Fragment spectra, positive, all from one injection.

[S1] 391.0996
peak(57.0703, 9) [C4H9+] peak(71.0859, 7) [C5H11+] peak(84.0141, 3) peak(145.0285, 6) [C9H5O2+] peak(147.0942, 4)
peak(149.0233, 77) [C8H5O3+] peak(167.0336, 9) [C8H7O4+] peak(177.0552, 23) [C10H9O3+ feruloyl acylium] peak(197.0417, 12) [C7H10NaO5+] peak(199.0364, 13) [C10H8NaO3+]
peak(215.0524, 18) [C7H12NaO6+] peak(315.1318, 5) peak(373.0898, 8) [C17H18NaO8+] peak(391.0996, 100) [precursor]
Assignment: [M+Na]+ of C17H20O9, probably 3-O-Feruloylquinic acid, COc1cc(C=CC(=O)OC2CC(O)(C(=O)O)CC(O)C2O)ccc1O. Retention 4.6 min.
Possible structures for C17H20O9 [M+Na]+ (probability): 3-O-Feruloylquinic acid, COc1cc(C=CC(=O)OC2CC(O)(C(=O)O)CC(O)C2O)ccc1O, p=0.71; 4-Feruloylquinic acid, COc1cc(C=CC(=O)OC2C(O)CC(O)(C(=O)O)CC2O)ccc1O, p=0.12; COc1ccc(C=CC(=O)OC2C(O)CC(O)(C(=O)O)CC2O)cc1O, p=0.03; other, p=0.14

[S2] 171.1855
peak(72.0810, 11) [C4H10N+] peak(84.0445, 5) peak(86.0964, 5) [C5H12N+] peak(97.0076, 6) peak(100.1120, 100) [C6H14N+]
peak(113.1072, 12) [C6H13N2+] peak(120.0236, 3) peak(130.0079, 9) peak(130.0499, 8) peak(142.1464, 55)
peak(148.0184, 7) peak(171.1855, 16) [precursor]
Assignment: Likely formula C10H22N2 ([M+H]+, ion C10H23N2+). Retention 9.2 min.
Possible structures for C10H22N2 [M+H]+ (probability): N,N,N',N'-tetraethylethene-1,2-diamine, CCN(C=CN(CC)CC)CC, p=0.17; other, p=0.83

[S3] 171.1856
peak(72.0810, 10) [C4H10N+] peak(84.0444, 5) peak(86.0965, 6) [C5H12N+] peak(97.0076, 6) peak(100.1120, 100) [C6H14N+]
peak(113.1072, 12) [C6H13N2+] peak(120.0236, 4) peak(128.1430, 3) peak(130.0079, 12) peak(130.0499, 8)
peak(142.1465, 48) peak(148.0185, 8) peak(171.1855, 16) [precursor]
Assignment: Likely formula C10H22N2 ([M+H]+, ion C10H23N2+). Retention 8.9 min.

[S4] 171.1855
peak(72.0811, 10) [C4H10N+] peak(84.0445, 6) peak(86.0965, 5) [C5H12N+] peak(97.0076, 5) peak(100.1120, 100) [C6H14N+]
peak(113.1073, 15) [C6H13N2+] peak(130.0080, 9) peak(130.0499, 9) peak(142.1465, 61) peak(148.0184, 6)
peak(171.1856, 17) [precursor]
Assignment: Likely formula C10H22N2 ([M+H]+, ion C10H23N2+). Retention 9.9 min.
Possible structures for C10H22N2 [M+H]+ (probability): N,N,N',N'-tetraethylethene-1,2-diamine, CCN(C=CN(CC)CC)CC, p=0.17; other, p=0.83

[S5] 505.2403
peak(52.9820, 5) peak(151.0389, 14) [C8H7O3+] peak(189.0550, 40) [C11H9O3+] peak(220.8322, 7) peak(362.4066, 6)
peak(505.2407, 100) [precursor]
Assignment: Best ion formula, uncertain: C25H38NaO9+. This ion alone may not settle the call. Retention 5.2 min.

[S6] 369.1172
peak(145.0283, 30) [C9H5O2+] peak(163.0389, 10) [C9H7O3+] peak(177.0545, 100) [C10H9O3+]
Assignment: Tentatively 3-O-Feruloylquinic acid, COc1cc(C=CC(=O)OC2CC(O)(C(=O)O)CC(O)C2O)ccc1O (C17H20O9, [M+H]+). Retention 3.7 min.
Possible structures for C17H20O9 [M+H]+ (probability): 3-O-Feruloylquinic acid, COc1cc(C=CC(=O)OC2CC(O)(C(=O)O)CC(O)C2O)ccc1O, p=0.68; COc1ccc(C=CC(=O)OC2CC(O)(C(=O)O)CC(O)C2O)cc1O, p=0.08; 4-Feruloylquinic acid, COc1cc(C=CC(=O)OC2C(O)CC(O)(C(=O)O)CC2O)ccc1O, p=0.04; other, p=0.20

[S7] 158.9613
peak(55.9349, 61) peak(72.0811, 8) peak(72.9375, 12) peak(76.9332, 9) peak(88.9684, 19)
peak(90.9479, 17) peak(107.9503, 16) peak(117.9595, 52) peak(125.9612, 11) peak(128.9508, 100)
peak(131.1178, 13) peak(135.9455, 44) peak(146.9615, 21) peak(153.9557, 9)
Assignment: Reads as inorganic or metal-containing ion. Retention 4.1 min.

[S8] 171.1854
peak(72.0811, 9) [C4H10N+] peak(84.0445, 7) peak(86.0964, 6) [C5H12N+] peak(97.0077, 5) peak(100.1120, 100) [C6H14N+]
peak(113.1073, 15) [C6H13N2+] peak(130.0079, 10) peak(130.0499, 9) peak(142.1465, 55) peak(148.0186, 6)
peak(171.1855, 15) [precursor]
Assignment: Likely formula C10H22N2 ([M+H]+, ion C10H23N2+). Retention 9.8 min.
Possible structures for C10H22N2 [M+H]+ (probability): N,N,N',N'-tetraethylethene-1,2-diamine, CCN(C=CN(CC)CC)CC, p=0.17; other, p=0.83

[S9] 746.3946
peak(57.0703, 86) [C4H9+] peak(69.0338, 12) [C4H5O+] peak(85.0286, 6) [C4H5O2+] peak(85.0649, 29) [C5H9O+] peak(97.0281, 12) [C5H5O2+]
peak(127.0389, 33) [C6H7O3+] peak(145.0495, 10) [C6H9O4+] peak(211.0965, 7) [C11H15O4+] peak(229.1067, 17) [C11H17O5+] peak(247.1175, 100) [C11H19O6+]
peak(285.1838, 5) [C19H25O2+]
Assignment: Tentatively C=C1C2CCC3C4(C)CC(OC5OC(CO)C(OC6OC(CO)C(O)C(O)C6O)C(O)C5OC(=O)CC(C)C)CC(C(=O)O)C4CCC3(C2)C1O or a related isomer (C36H56O15, [M+NH4]+). Likely class: Prenol lipids. Retention 6.9 min.
Possible structures for C36H56O15 [M+NH4]+ (probability): C=C1C2CCC3C4(C)CC(OC5OC(CO)C(O)C(OC6OC(CO)C(O)C(O)C6O)C5OC(=O)CC(C)C)CC(C(=O)O)C4CCC3(C2)C1O, p=0.17; C=C1C2CCC3C4(C)CC(OC5OC(CO)C(OC6OC(CO)C(O)C(O)C6O)C(O)C5OC(=O)CC(C)C)CC(C(=O)O)C4CCC3(C2)C1O, p=0.10; other, p=0.73

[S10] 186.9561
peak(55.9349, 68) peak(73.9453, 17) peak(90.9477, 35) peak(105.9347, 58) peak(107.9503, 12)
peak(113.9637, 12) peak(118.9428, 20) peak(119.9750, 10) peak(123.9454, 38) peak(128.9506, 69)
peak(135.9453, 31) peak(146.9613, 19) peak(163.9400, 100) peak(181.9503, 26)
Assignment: Reads as inorganic or metal-containing ion. Retention 4.0 min.

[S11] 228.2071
peak(55.9349, 9) peak(72.0810, 100) [C4H10N+] peak(90.9475, 5) peak(105.9347, 14) peak(123.9454, 4)
peak(128.9507, 31) peak(135.9453, 11) peak(145.9298, 4) peak(146.9614, 6) peak(156.1383, 41) [C9H18NO+]
peak(163.9401, 68) peak(181.9504, 16) peak(183.1492, 51) [C10H19N2O+] peak(186.9561, 22)
Assignment: Best ion formula, uncertain: C12H26N3O+. The call may need more than this one scan. Retention 5.8 min.

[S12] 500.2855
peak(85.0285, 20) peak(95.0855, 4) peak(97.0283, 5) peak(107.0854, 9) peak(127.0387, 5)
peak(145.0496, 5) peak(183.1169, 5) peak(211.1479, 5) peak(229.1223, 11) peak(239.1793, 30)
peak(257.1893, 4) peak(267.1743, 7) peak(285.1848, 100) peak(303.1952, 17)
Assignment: Likely formula C25H38O9 ([M+NH4]+, ion C25H42NO9+). Some main peaks are unassigned, so the spectrum may be mixed. Retention 5.1 min.

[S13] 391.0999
peak(57.0705, 7) [C4H9+] peak(62.9510, 5) peak(67.9691, 4) peak(71.0859, 12) [C5H11+] peak(149.0232, 95) [C8H5O3+]
peak(167.0332, 6) [C8H7O4+] peak(177.0548, 19) [C10H9O3+ feruloyl acylium] peak(197.0425, 9) [C7H10NaO5+] peak(199.0371, 17) [C10H8NaO3+] peak(215.0516, 24) [C7H12NaO6+]
peak(373.0883, 8) [C17H18NaO8+] peak(391.0996, 100) [precursor]
Assignment: [M+Na]+ of C17H20O9, probably 3-O-Feruloylquinic acid, COc1cc(C=CC(=O)OC2CC(O)(C(=O)O)CC(O)C2O)ccc1O. Retention 4.7 min.
Possible structures for C17H20O9 [M+Na]+ (probability): 3-O-Feruloylquinic acid, COc1cc(C=CC(=O)OC2CC(O)(C(=O)O)CC(O)C2O)ccc1O, p=0.71; 4-Feruloylquinic acid, COc1cc(C=CC(=O)OC2C(O)CC(O)(C(=O)O)CC2O)ccc1O, p=0.12; COc1ccc(C=CC(=O)OC2C(O)CC(O)(C(=O)O)CC2O)cc1O, p=0.03; other, p=0.14

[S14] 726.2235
peak(111.0441, 6) [C6H7O2+] peak(129.0546, 7) [C6H9O3+] peak(137.0225, 31) [C7H5O3+] peak(139.0389, 7) [C7H7O3+] peak(147.0439, 13) [C9H7O2+]
peak(163.0388, 100) [C9H7O3+] peak(217.0716, 18) peak(233.0450, 25) [C12H9O5+] peak(255.0654, 17) [C15H11O4+] peak(283.0601, 85) [C16H11O5+]
peak(297.0760, 7) [C17H13O5+] peak(301.0699, 18) [C16H13O6+] peak(325.0701, 80) [C18H13O6+] peak(343.0817, 18) [C18H15O7+]
Assignment: Best ion formula, uncertain: C32H40NO18+. Retention 4.0 min.

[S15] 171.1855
peak(72.0811, 11) [C4H10N+] peak(84.0445, 6) peak(86.0964, 5) [C5H12N+] peak(97.0077, 4) peak(100.1120, 100) [C6H14N+]
peak(113.1073, 14) [C6H13N2+] peak(120.0236, 3) peak(128.1432, 4) peak(130.0079, 9) peak(130.0499, 8)
peak(142.1465, 61) peak(148.0185, 6) peak(171.1856, 17) [precursor]
Assignment: Likely formula C10H22N2 ([M+H]+, ion C10H23N2+). Retention 10.0 min.
Possible structures for C10H22N2 [M+H]+ (probability): N,N,N',N'-tetraethylethene-1,2-diamine, CCN(C=CN(CC)CC)CC, p=0.17; other, p=0.83

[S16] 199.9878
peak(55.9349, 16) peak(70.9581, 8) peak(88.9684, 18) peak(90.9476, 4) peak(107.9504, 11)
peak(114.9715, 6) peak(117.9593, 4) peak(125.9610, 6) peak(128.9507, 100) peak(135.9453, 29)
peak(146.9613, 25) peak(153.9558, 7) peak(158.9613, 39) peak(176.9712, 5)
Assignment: Reads as inorganic or metal-containing ion. Retention 4.1 min.

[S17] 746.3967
peak(57.0704, 100) [C4H9+] peak(69.0337, 11) [C4H5O+] peak(85.0285, 4) peak(85.0649, 23) [C5H9O+] peak(97.0284, 7) [C5H5O2+]
peak(127.0389, 30) [C6H7O3+] peak(145.0496, 9) [C6H9O4+] peak(211.0964, 5) [C11H15O4+] peak(229.1065, 16) [C11H17O5+] peak(247.1176, 92) [C11H19O6+]
peak(285.1854, 3)
Assignment: Tentatively C=C1C2CCC3C4(C)CC(OC5OC(CO)C(OC6OC(CO)C(O)C(O)C6O)C(O)C5OC(=O)CC(C)C)CC(C(=O)O)C4CCC3(C2)C1O or a related isomer (C36H56O15, [M+NH4]+). Likely class: Prenol lipids. Retention 6.9 min.
Possible structures for C36H56O15 [M+NH4]+ (probability): C=C1C2CCC3C4(C)CC(OC5OC(CO)C(O)C(OC6OC(CO)C(O)C(O)C6O)C5OC(=O)CC(C)C)CC(C(=O)O)C4CCC3(C2)C1O, p=0.17; C=C1C2CCC3C4(C)CC(OC5OC(CO)C(OC6OC(CO)C(O)C(O)C6O)C(O)C5OC(=O)CC(C)C)CC(C(=O)O)C4CCC3(C2)C1O, p=0.10; other, p=0.73

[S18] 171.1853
peak(72.0810, 10) [C4H10N+] peak(84.0444, 6) peak(86.0965, 6) [C5H12N+] peak(97.0075, 5) peak(100.1120, 100) [C6H14N+]
peak(113.1072, 14) [C6H13N2+] peak(120.0237, 4) peak(128.1432, 3) peak(130.0079, 8) peak(130.0498, 10)
peak(142.1464, 59) peak(148.0183, 7) peak(171.1854, 19) [precursor]
Assignment: Likely formula C10H22N2 ([M+H]+, ion C10H23N2+). Retention 9.8 min.
Possible structures for C10H22N2 [M+H]+ (probability): N,N,N',N'-tetraethylethene-1,2-diamine, CCN(C=CN(CC)CC)CC, p=0.17; other, p=0.83

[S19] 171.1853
peak(72.0810, 9) [C4H10N+] peak(84.0444, 5) peak(86.0965, 5) [C5H12N+] peak(97.0076, 7) peak(100.1120, 100) [C6H14N+]
peak(113.1072, 14) [C6H13N2+] peak(120.0235, 4) peak(130.0079, 11) peak(130.0499, 8) peak(142.1464, 57)
peak(148.0184, 8) peak(171.1855, 17) [precursor]
Assignment: Likely formula C10H22N2 ([M+H]+, ion C10H23N2+). Retention 9.4 min.

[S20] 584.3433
peak(57.0703, 62) [C4H9+] peak(69.0338, 19) [C4H5O+] peak(81.0337, 8) [C5H5O+] peak(85.0285, 10) [C4H5O2+] peak(85.0648, 100) [C5H9O+]
peak(97.0283, 32) [C5H5O2+] peak(109.0284, 11) [C6H5O2+] peak(127.0389, 45) [C6H7O3+] peak(145.0491, 19) [C6H9O4+] peak(211.0960, 7) [C11H15O4+]
peak(229.1056, 33) peak(239.1795, 15) [C18H23+] peak(247.1176, 82) [C11H19O6+] peak(285.1850, 38) [C19H25O2+]
Assignment: Tentatively C=C1C2CCC3C4(C)CC(OC5OC(COC(=O)CC(C)C)C(O)C(O)C5O)CC(C(=O)O)C4CCC3(C2)C1O or a related isomer (C30H46O10, [M+NH4]+). Retention 7.7 min.
Possible structures for C30H46O10 [M+NH4]+ (probability): C=C1C2CCC3C4(C)CC(OC5OC(COC(=O)CC(C)C)C(O)C(O)C5O)CC(C(=O)O)C4CCC3(C2)C1O, p=0.31; C=C1C2CCC3C4(C)CC(OC5OC(CO)C(O)C(O)C5OC(=O)CC(C)C)CC(C(=O)O)C4CCC3(C2)C1O, p=0.30; other, p=0.39

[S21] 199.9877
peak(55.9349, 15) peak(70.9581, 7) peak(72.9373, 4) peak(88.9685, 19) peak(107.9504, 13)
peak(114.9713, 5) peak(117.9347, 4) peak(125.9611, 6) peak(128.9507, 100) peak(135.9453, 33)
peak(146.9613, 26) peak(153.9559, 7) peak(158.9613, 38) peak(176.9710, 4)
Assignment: Reads as inorganic or metal-containing ion. Retention 3.8 min.

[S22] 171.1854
peak(72.0810, 10) [C4H10N+] peak(84.0444, 5) peak(86.0964, 5) [C5H12N+] peak(97.0076, 6) peak(100.1120, 100) [C6H14N+]
peak(113.1072, 13) [C6H13N2+] peak(120.0237, 3) peak(130.0078, 9) peak(130.0499, 10) peak(142.1464, 52)
peak(148.0183, 7) peak(171.1855, 16) [precursor]
Assignment: Likely formula C10H22N2 ([M+H]+, ion C10H23N2+). Retention 9.6 min.

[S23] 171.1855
peak(72.0810, 10) [C4H10N+] peak(84.0444, 5) peak(86.0965, 5) [C5H12N+] peak(97.0078, 6) peak(100.1120, 100) [C6H14N+]
peak(113.1073, 12) [C6H13N2+] peak(120.0239, 3) peak(130.0079, 11) peak(130.0498, 8) peak(142.1465, 51)
peak(148.0185, 8) peak(171.1856, 13) [precursor]
Assignment: Likely formula C10H22N2 ([M+H]+, ion C10H23N2+). Retention 8.6 min.

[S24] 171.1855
peak(72.0810, 9) [C4H10N+] peak(84.0445, 5) peak(86.0965, 4) [C5H12N+] peak(97.0076, 5) peak(100.1120, 100) [C6H14N+]
peak(113.1073, 10) [C6H13N2+] peak(120.0236, 4) peak(128.1433, 3) peak(130.0078, 11) peak(130.0498, 7)
peak(142.1464, 45) peak(148.0184, 7) peak(171.1854, 13) [precursor]
Assignment: Likely formula C10H22N2 ([M+H]+, ion C10H23N2+). Retention 8.5 min.

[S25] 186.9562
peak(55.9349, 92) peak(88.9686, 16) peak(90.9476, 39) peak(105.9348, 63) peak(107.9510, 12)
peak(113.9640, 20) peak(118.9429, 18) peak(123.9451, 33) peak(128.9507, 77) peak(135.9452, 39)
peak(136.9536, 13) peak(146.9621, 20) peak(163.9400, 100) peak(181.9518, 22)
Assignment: Reads as inorganic or metal-containing ion. Retention 4.3 min.

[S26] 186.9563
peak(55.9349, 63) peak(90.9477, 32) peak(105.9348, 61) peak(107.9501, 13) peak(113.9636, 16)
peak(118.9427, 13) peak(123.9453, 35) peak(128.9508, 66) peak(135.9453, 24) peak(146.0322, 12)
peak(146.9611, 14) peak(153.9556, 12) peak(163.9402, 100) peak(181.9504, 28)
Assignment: Reads as inorganic or metal-containing ion. Retention 3.8 min.

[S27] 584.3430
peak(57.0703, 64) [C4H9+] peak(69.0337, 18) [C4H5O+] peak(81.0337, 8) [C5H5O+] peak(85.0285, 41) [C4H5O2+] peak(85.0648, 23) [C5H9O+]
peak(97.0284, 13) [C5H5O2+] peak(103.0752, 19) [C5H11O2+] peak(109.0286, 15) [C6H5O2+] peak(127.0390, 41) [C6H7O3+] peak(145.0496, 12) [C6H9O4+]
peak(229.1063, 20) [C11H17O5+] peak(239.1794, 5) [C18H23+] peak(247.1175, 100) [C11H19O6+] peak(285.1855, 19) [C19H25O2+]
Assignment: Tentatively C=C1C2CCC3C4(C)CC(OC5OC(COC(=O)CC(C)C)C(O)C(O)C5O)CC(C(=O)O)C4CCC3(C2)C1O or a related isomer (C30H46O10, [M+NH4]+). Retention 7.8 min.
Possible structures for C30H46O10 [M+NH4]+ (probability): C=C1C2CCC3C4(C)CC(OC5OC(COC(=O)CC(C)C)C(O)C(O)C5O)CC(C(=O)O)C4CCC3(C2)C1O, p=0.31; C=C1C2CCC3C4(C)CC(OC5OC(CO)C(O)C(O)C5OC(=O)CC(C)C)CC(C(=O)O)C4CCC3(C2)C1O, p=0.30; other, p=0.39

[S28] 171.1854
peak(72.0810, 11) [C4H10N+] peak(84.0444, 5) peak(86.0965, 6) [C5H12N+] peak(97.0075, 5) peak(100.1120, 100) [C6H14N+]
peak(113.1072, 14) [C6H13N2+] peak(120.0234, 4) peak(130.0079, 11) peak(130.0498, 8) peak(142.1464, 53)
peak(148.0183, 8) peak(171.1854, 17) [precursor]
Assignment: Likely formula C10H22N2 ([M+H]+, ion C10H23N2+). Retention 9.3 min.
Possible structures for C10H22N2 [M+H]+ (probability): N,N,N',N'-tetraethylethene-1,2-diamine, CCN(C=CN(CC)CC)CC, p=0.17; other, p=0.83

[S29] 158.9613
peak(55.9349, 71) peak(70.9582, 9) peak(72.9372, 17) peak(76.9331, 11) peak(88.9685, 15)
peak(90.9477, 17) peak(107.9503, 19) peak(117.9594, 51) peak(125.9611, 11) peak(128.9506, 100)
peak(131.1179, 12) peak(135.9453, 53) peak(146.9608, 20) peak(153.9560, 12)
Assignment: Reads as inorganic or metal-containing ion. Retention 4.0 min.

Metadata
Source: Paenibacillus polymyxa
Mass spectrometer: Q Exactive
Run details: extract: methanol-water 1:1; method: C18 positive mode Q Exactive; time: 0 days; treatment: inoculated with Paenibacillus; material: spent coffee grounds
Project: Paenibacillus in spent coffee grounds
Accession: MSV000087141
